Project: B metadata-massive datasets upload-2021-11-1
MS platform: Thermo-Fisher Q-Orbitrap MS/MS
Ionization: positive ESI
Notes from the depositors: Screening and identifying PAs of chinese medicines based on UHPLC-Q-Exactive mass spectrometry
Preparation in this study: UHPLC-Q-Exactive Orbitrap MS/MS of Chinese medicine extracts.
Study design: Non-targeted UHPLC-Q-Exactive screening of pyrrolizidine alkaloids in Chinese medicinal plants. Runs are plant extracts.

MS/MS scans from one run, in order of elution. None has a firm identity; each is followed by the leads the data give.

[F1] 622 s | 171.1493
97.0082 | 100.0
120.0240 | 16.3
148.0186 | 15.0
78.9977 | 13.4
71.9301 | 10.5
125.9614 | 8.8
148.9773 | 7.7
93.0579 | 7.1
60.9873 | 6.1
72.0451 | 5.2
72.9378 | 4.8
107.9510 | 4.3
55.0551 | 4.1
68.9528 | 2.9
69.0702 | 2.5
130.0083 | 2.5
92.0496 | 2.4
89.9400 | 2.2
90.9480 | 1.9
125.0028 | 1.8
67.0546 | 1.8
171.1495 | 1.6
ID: Tentative composition C9H19N2O+. The call may need more than this one scan. Some main peaks are unassigned, so the spectrum may be mixed.

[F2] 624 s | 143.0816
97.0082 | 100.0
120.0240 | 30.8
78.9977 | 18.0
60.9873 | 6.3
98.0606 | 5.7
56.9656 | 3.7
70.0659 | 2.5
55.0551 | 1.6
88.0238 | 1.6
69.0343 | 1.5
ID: Tentative composition C6H11N2O2+. Some main peaks are unassigned, so the spectrum may be mixed.

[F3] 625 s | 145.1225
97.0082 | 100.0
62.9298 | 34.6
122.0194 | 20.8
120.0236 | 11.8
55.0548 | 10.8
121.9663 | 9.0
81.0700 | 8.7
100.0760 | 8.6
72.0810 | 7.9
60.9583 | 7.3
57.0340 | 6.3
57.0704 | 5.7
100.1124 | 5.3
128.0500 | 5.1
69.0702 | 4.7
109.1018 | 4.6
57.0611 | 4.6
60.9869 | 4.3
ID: Ion C8H17O2+, likely [M+H]+ of C8H16O2; structure open. Some main peaks are unassigned, so the spectrum may be mixed.

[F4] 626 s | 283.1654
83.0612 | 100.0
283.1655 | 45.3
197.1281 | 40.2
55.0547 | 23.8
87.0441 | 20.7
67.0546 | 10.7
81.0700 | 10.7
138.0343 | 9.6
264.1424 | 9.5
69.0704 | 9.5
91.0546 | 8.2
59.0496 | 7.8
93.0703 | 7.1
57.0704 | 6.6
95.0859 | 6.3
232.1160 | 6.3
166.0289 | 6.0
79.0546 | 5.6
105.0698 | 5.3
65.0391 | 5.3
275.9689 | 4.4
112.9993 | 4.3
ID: Fragments with one fitting formula: 105.0698 C8H9+, 95.0859 C7H11+, 93.0703 C7H9+, 91.0546 C7H7+, 87.0441 C4H7O2+, 81.0700 C6H9+, 79.0546 C6H7+, 69.0704 C5H9+, 67.0546 C5H7+, 65.0391 C5H5+, 59.0496 C3H7O+, 57.0704 C4H9+, 55.0547 C4H7+.

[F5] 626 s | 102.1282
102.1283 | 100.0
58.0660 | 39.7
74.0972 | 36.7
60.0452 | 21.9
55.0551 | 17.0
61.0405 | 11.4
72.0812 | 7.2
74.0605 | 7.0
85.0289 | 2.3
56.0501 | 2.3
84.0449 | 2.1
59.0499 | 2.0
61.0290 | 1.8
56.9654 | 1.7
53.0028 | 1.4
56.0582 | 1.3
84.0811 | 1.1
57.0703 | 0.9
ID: [M+H]+ of C6H15N; best candidate, uncertain: Triethylamine, CCN(CC)CC. Class: Organonitrogen compounds.
Possible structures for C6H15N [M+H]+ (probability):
  Triethylamine, CCN(CC)CC, p=57%
  not listed, p=43%
Peak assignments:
  55.0551 C4H7+ (loss of C2H9N)
  58.0660 C3H8N+ (loss of C3H8)
  72.0812 C4H10N+ (loss of C2H6)
  74.0972 C4H12N+ (loss of C2H4)
  102.1283 C6H16N+ (precursor)

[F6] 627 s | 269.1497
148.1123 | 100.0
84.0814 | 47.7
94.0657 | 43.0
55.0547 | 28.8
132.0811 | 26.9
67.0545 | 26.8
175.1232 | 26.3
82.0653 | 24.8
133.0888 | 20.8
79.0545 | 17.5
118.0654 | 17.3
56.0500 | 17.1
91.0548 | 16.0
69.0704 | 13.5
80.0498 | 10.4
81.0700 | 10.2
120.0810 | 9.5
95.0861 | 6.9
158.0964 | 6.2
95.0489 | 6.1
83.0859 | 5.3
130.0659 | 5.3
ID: Tentative composition C13H21N2O4+. The call may need more than this one scan.
Peak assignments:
  55.0547 C4H7+
  56.0500 C3H6N+
  67.0545 C5H7+
  69.0704 C5H9+
  79.0545 C6H7+
  80.0498 C5H6N+
  81.0700 C6H9+
  82.0653 C5H8N+
  83.0859 C6H11+
  84.0814 C5H10N+
  91.0548 C7H7+
  94.0657 C6H8N+
  95.0489 C6H7O+
  95.0861 C7H11+
  118.0654 C8H8N+
  120.0810 C8H10N+
  130.0659 C9H8N+
  132.0811 C9H10N+
  133.0888 C9H11N+•
  148.1123 C10H14N+
  158.0964 C11H12N+
  175.1232 C11H15N2+ (loss of C2H6O4)

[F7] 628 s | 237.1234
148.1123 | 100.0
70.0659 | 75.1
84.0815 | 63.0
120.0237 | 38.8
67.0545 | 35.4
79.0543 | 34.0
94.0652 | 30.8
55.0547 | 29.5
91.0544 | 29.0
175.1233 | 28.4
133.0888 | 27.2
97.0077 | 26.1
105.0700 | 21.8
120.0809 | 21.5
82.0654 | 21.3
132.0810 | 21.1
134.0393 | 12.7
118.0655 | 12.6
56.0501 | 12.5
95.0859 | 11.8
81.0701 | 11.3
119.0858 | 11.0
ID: Tentative composition C12H17N2O3+.
Possible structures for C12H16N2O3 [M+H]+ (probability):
  Hexobarbital, CN1C(=O)NC(=O)C(C)(C2=CCCCC2)C1=O, p=30%
  not listed, p=70%
Peak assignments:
  55.0547 C4H7+
  56.0501 C3H6N+
  67.0545 C5H7+
  70.0659 C4H8N+
  79.0543 C6H7+
  81.0701 C6H9+
  82.0654 C5H8N+
  84.0815 C5H10N+
  91.0544 C7H7+
  94.0652 C6H8N+
  95.0859 C7H11+
  105.0700 C8H9+
  118.0655 C8H8N+
  119.0858 C9H11+
  120.0809 C8H10N+
  132.0810 C9H10N+
  148.1123 C10H14N+ (loss of C2H3NO3)
  175.1233 C11H15N2+ (loss of CH2O3)

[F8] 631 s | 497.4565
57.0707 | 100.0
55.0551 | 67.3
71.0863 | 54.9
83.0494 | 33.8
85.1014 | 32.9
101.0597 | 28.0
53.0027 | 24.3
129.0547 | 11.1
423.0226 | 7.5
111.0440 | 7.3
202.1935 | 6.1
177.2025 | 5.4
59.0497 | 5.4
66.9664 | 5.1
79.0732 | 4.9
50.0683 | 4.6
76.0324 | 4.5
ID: Tentative composition C31H61O4+. Class: Fatty Acyls.
Peak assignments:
  53.0027 C3HO+
  55.0551 C4H7+
  57.0707 C4H9+
  59.0497 C3H7O+
  71.0863 C5H11+
  83.0494 C5H7O+
  85.1014 C6H13+
  101.0597 C5H9O2+
  111.0440 C6H7O2+
  129.0547 C6H9O3+
